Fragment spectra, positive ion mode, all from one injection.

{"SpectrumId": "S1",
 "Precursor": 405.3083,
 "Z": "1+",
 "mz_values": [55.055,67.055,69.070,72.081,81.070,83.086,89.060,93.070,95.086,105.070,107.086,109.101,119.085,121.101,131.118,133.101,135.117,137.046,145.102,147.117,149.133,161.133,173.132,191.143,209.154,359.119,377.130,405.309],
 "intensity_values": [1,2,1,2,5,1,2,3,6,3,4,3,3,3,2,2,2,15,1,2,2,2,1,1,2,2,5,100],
 "annotation": ["C4H7+","C5H7+","C5H9+","C4H10N+","C6H9+","C6H11+","","C7H9+","C7H11+","C8H9+","C8H11+","C8H13+","C9H11+","C9H13+","C6H15N2O+","","C10H15+","","C11H13+","C11H15+","C11H17+","C12H17+","C13H17+","C13H19O+","C13H21O2+","","","precursor"]}
-> C22H42N2NaO3+; most likely C22H42N2O3 as [M+Na]+. No structure assigned. This ion alone may not settle the call. (p = 0.92). Retention time: 5.0 min.

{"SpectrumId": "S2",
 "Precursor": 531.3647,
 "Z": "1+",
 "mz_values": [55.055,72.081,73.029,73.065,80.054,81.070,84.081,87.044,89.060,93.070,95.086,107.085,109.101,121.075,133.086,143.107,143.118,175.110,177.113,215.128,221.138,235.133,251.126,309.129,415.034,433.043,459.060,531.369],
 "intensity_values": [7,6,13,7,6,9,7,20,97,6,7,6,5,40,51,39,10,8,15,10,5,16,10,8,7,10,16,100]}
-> Tentative formulas, best first: C27H51N2O8+ (score 0.17, explains 84%). Fragments with one fitting formula: 121.075 C7H9N2+, 109.101 C8H13+, 107.085 C8H11+, 95.086 C7H11+, 93.070 C7H9+, 89.060 C4H9O2+, 87.044 C4H7O2+, 84.081 C5H10N+, 81.070 C6H9+, 73.065 C4H9O+, 73.029 C3H5O2+, 72.081 C4H10N+, 55.055 C4H7+. Often a marker: 89.060 (polyethylene glycol unit); isomers are possible. Retention time: 4.5 min.

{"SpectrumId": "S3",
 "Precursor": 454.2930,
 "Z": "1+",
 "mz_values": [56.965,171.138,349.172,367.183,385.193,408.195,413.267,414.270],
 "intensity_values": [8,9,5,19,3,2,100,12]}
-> Tentative formulas, best first: C21H45NO7P+ (score 0.28, explains 44%). Retention time: 5.4 min.

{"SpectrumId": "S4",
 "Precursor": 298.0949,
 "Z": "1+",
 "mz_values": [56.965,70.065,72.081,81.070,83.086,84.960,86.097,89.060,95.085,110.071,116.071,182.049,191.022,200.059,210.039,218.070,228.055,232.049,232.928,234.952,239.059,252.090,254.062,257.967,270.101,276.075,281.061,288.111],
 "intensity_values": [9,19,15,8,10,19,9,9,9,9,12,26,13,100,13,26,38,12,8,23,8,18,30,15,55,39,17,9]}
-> Precursor loses CO to 270.101, CH2O2 to 252.090. Fragments with one fitting formula: 116.071 C5H10NO2+, 110.071 C5H8N3+, 95.085 C7H11+, 89.060 C4H9O2+, 86.097 C5H12N+, 83.086 C6H11+, 81.070 C6H9+, 72.081 C4H10N+, 70.065 C4H8N+. Often a marker: 70.065 (proline immonium); isomers are possible. Retention time: 2.7 min.

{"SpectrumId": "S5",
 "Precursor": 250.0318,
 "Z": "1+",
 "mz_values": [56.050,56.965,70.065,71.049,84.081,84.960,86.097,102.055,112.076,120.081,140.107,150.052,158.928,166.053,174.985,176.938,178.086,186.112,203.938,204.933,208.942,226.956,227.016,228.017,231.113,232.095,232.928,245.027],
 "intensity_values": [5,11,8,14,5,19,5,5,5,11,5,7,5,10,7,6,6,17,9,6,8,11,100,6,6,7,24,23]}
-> Fragments with one fitting formula: 71.049 C4H7O+, 56.050 C3H6N+. Retention time: 1.0 min.

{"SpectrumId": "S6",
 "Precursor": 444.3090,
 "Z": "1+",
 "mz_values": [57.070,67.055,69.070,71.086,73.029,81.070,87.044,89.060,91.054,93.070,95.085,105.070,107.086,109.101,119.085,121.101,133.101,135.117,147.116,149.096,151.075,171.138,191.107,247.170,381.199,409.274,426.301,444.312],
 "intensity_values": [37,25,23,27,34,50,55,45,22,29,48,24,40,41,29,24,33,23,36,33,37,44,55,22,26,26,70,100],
 "annotation": ["C4H9+","C5H7+","C5H9+","C5H11+","C3H5O2+","C6H9+","C4H7O2+","","C7H7+","C7H9+","C7H11+","C8H9+","C8H11+","C8H13+","C9H11+","C9H13+","","C10H15+","C11H15+","C10H13O+","C9H11O2+","C10H19O2+","C12H15O2+","C16H23O2+","","C27H37O3+","C27H40NO3+","precursor"]}
-> Tentative composition C27H42NO4+. This scan alone may not settle the call. (p = 0.89). Retention time: 5.7 min.

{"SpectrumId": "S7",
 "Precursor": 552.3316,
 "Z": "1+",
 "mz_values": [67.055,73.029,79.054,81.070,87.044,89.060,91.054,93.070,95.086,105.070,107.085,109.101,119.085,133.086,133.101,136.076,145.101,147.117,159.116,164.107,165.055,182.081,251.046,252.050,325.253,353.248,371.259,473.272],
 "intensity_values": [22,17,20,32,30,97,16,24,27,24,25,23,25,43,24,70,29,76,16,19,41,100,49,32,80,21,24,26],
 "annotation": ["C5H7+","C3H5O2+","C6H7+","C6H9+","C4H7O2+","","C7H7+","C7H9+","C7H11+","C8H9+","C8H11+","C8H13+","C9H11+","","","C8H10NO+","C11H13+","C11H15+","C12H15+","C10H14NO+","C9H9O3+","C9H12NO3+","","C11H10NO6+","C23H33O+","C24H33O2+","C24H35O3+",""]}
-> C33H46NO6+; most likely C33H45NO6 as [M+H]+. No structure assigned. (p = 0.84). Retention time: 5.1 min.

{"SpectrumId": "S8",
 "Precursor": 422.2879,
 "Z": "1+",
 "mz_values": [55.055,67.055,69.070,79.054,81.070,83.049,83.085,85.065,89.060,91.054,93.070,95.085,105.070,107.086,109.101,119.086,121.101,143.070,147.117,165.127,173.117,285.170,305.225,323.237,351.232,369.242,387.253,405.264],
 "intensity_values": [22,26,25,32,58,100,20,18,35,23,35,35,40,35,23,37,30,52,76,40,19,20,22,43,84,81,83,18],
 "annotation": ["C4H7+","C5H7+","C5H9+","C6H7+","C6H9+","C5H7O+","C6H11+","C5H9O+","","C7H7+","C7H9+","C7H11+","C8H9+","C8H11+","C8H13+","C9H11+","C9H13+","C7H11O3+","C11H15+","C11H17O+","C9H17O3+","C15H25O5+","C23H29+","C23H31O+","C24H31O2+","C24H33O3+","C24H35O4+","C24H37O5+"]}
-> [M+NH4]+ of C24H36O5; a weak lead is 3a-7,12-diketo-cholanic-acid, CC(CCC(=O)O)C1CCC2C3C(=O)CC4CC(O)CCC4(C)C3CC(=O)C12C or something close to it. Class: Steroids and steroid derivatives. (p = 0.55). Retention time: 4.4 min.
Chance of each structure for C24H36O5 [M+NH4]+: 3a-7,12-diketo-cholanic-acid, CC(CCC(=O)O)C1CCC2C3C(=O)CC4CC(O)CCC4(C)C3CC(=O)C12C: 18%; 3alpha,11-Dihydroxy-12-oxo-5beta-chol-9(11)-en-24-oic Acid, CC(CCC(=O)O)C1CCC2C3CCC4CC(O)CCC4(C)C3=C(O)C(=O)C12C: 4%; none of these: 78%

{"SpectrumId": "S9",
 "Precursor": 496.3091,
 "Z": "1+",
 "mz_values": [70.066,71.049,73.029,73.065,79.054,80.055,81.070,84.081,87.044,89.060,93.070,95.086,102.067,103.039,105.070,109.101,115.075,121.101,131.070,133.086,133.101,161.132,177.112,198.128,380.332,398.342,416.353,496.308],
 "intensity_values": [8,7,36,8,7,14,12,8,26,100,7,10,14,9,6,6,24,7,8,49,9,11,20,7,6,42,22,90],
 "annotation": ["C4H8N+","C4H7O+","C3H5O2+","C4H9O+","C6H7+","","C6H9+","C5H10N+","C4H7O2+","","C7H9+","C7H11+","","C4H7O3+","C8H9+","C8H13+","C6H11O2+","C9H13+","C6H11O3+","","","C12H17+","","C14H16N+","","C27H44NO+","C27H46NO2+","precursor"]}
-> Tentative composition C27H46NO5S+. This ion alone may not settle the call. (p = 0.74). Retention time: 4.2 min.

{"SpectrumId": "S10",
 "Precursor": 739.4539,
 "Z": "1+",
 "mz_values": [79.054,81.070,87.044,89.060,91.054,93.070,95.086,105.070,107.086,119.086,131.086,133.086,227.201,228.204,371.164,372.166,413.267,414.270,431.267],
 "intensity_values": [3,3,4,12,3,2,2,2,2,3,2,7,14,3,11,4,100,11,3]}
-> Tentative formulas, best first: C40H68O10P+ (score 0.49, explains 93%). Fragments with one fitting formula: 89.060 C4H9O2+. Retention time: 5.7 min.

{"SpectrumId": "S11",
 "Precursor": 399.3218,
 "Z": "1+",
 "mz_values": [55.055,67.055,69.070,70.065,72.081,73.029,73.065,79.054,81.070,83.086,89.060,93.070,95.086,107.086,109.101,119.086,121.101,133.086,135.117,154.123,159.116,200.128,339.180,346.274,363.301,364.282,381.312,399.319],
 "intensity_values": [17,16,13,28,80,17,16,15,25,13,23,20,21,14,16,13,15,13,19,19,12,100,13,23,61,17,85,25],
 "annotation": ["C4H7+","C5H7+","C5H9+","C4H8N+","C4H10N+","C3H5O2+","C4H9O+","C6H7+","C6H9+","C6H11+","","C7H9+","C7H11+","C8H11+","C8H13+","C9H11+","C9H13+","","C10H15+","C9H16NO+","C12H15+","C10H18NO3+","","C22H36NO2+","C22H39N2O2+","","C22H41N2O3+","precursor"]}
-> C22H43N2O4+; most likely C22H42N2O4 as [M+H]+. No structure assigned. (p = 0.88). Retention time: 4.4 min.

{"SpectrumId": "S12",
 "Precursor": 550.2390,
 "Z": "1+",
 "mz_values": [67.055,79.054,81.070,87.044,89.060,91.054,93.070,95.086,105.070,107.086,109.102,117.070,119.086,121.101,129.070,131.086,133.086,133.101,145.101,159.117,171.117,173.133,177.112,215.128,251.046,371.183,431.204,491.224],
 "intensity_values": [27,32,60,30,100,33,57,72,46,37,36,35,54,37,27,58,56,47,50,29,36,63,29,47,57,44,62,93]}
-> Fragments with one fitting formula: 173.133 C13H17+, 171.117 C13H15+, 159.117 C12H15+, 145.101 C11H13+, 131.086 C10H11+, 129.070 C10H9+, 121.101 C9H13+, 119.086 C9H11+, 117.070 C9H9+, 109.102 C8H13+, 107.086 C8H11+, 105.070 C8H9+, 95.086 C7H11+, 93.070 C7H9+, 91.054 C7H7+, 89.060 C4H9O2+, 87.044 C4H7O2+, 81.070 C6H9+, 79.054 C6H7+, 67.055 C5H7+. Often a marker: 91.054 (benzyl or tropylium), 89.060 (polyethylene glycol unit); isomers are possible. Retention time: 5.2 min.

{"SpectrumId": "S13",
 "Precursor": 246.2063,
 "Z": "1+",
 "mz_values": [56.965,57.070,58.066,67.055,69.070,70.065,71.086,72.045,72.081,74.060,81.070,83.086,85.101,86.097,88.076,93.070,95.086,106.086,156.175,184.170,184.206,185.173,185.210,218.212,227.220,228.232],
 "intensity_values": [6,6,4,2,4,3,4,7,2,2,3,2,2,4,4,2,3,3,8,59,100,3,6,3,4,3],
 "annotation": ["","C4H9+","","","C5H9+","","C5H11+","C3H6NO+","","","","","","","","","","","C10H22N+","C11H22NO+","C12H26N+","","","","",""]}
-> C13H28NO3+; most likely C13H27NO3 as [M+H]+. No structure assigned. (p = 0.89). Retention time: 4.8 min.
Chance of each structure for C13H27NO3 [M+H]+: CCCCCCCCN(C=O)CCOCCO (in silico): 14%; N-[2-(2-hydroxyethoxy)ethyl]nonanamide, CCCCCCCCC(=O)NCCOCCO: 8%; none of these: 78%

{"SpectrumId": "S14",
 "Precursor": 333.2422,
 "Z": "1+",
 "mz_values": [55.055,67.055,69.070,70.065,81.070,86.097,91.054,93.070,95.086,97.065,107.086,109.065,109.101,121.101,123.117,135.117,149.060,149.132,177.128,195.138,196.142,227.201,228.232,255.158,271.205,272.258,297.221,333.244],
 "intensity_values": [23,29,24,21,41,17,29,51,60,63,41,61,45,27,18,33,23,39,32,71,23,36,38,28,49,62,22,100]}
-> Precursor loses 2 H2O to 297.221. Fragments with one fitting formula: 149.132 C11H17+, 135.117 C10H15+, 123.117 C9H15+, 121.101 C9H13+, 109.101 C8H13+, 109.065 C7H9O+, 107.086 C8H11+, 97.065 C6H9O+, 95.086 C7H11+, 93.070 C7H9+, 91.054 C7H7+, 86.097 C5H12N+, 81.070 C6H9+, 70.065 C4H8N+, 69.070 C5H9+, 67.055 C5H7+, 55.055 C4H7+. Often a marker: 91.054 (benzyl or tropylium), 86.097 (leucine or isoleucine immonium), 70.065 (proline immonium); isomers are possible. Retention time: 4.7 min.

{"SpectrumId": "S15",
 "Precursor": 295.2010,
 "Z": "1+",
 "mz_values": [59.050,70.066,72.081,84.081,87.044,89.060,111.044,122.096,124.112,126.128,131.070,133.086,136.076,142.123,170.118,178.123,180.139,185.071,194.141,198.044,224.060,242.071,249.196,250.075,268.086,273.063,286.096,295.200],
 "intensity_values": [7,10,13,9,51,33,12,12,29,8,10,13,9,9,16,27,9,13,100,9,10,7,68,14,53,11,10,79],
 "annotation": ["C3H7O+","C4H8N+","C4H10N+","C5H10N+","C4H7O2+","","C6H7O2+","C8H12N+","C8H14N+","C8H16N+","C6H11O3+","","C8H10NO+","C8H16NO+","C9H16NO2+","C11H16NO+","C11H18NO+","","C11H18N2O+•","","","","C15H25N2O+","","","","","precursor"]}
-> Tentative composition C16H27N2O3+. (p = 0.76). Retention time: 2.5 min.

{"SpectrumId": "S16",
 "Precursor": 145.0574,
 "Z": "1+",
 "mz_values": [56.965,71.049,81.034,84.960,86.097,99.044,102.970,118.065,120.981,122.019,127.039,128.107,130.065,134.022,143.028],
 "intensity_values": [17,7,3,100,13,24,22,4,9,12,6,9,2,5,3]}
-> Fragments with one fitting formula: 71.049 C4H7O+. Retention time: 2.2 min.

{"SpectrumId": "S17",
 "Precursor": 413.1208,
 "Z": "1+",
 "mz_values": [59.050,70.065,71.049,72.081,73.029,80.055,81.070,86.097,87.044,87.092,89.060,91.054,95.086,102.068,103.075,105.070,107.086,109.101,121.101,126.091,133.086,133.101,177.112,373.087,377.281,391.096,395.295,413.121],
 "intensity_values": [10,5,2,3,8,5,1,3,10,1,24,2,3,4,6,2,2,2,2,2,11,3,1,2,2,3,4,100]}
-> Fragments with one fitting formula: 126.091 C7H12NO+, 121.101 C9H13+, 109.101 C8H13+, 107.086 C8H11+, 105.070 C8H9+, 95.086 C7H11+, 91.054 C7H7+, 89.060 C4H9O2+, 87.092 C4H11N2+, 87.044 C4H7O2+, 86.097 C5H12N+, 81.070 C6H9+, 73.029 C3H5O2+, 72.081 C4H10N+, 71.049 C4H7O+, 70.065 C4H8N+, 59.050 C3H7O+. Often a marker: 89.060 (polyethylene glycol unit), 70.065 (proline immonium); isomers are possible. Retention time: 3.6 min.

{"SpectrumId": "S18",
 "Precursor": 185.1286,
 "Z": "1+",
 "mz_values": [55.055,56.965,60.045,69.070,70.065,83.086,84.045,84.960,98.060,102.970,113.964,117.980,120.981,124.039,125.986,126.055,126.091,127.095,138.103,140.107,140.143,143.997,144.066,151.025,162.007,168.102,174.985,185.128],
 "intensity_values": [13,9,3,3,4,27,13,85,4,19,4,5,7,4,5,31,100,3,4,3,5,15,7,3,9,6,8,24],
 "annotation": ["C4H7+","","","","","C6H11+","C4H6NO+","","","","","","","","","C6H8NO2+","C7H12NO+","","","","","","","","","C9H14NO2+","","precursor"]}
-> Tentative composition C9H17N2O2+. The call may need more than this one scan. (p = 0.70). Retention time: 1.6 min.

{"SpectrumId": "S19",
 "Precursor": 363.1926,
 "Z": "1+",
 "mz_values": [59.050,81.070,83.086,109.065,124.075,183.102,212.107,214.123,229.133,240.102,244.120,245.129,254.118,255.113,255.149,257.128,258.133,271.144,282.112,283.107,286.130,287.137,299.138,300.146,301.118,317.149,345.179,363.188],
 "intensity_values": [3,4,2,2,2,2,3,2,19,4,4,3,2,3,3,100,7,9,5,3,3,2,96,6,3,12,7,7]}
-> Tentative formulas, best first: C19H27N2O5+ (score 0.31, explains 94%). Retention time: 4.1 min.

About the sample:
Species: Homo sapiens
Acquired on: Q Exactive
Study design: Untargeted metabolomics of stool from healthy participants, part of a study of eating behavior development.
Material: stool
Extract: ethanol-water (9:1)
Method: C18 RP-UHPLC, Q Exactive, positive mode
Clinical group: healthy
Dataset: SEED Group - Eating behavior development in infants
Keywords: Metabolomics
Accession: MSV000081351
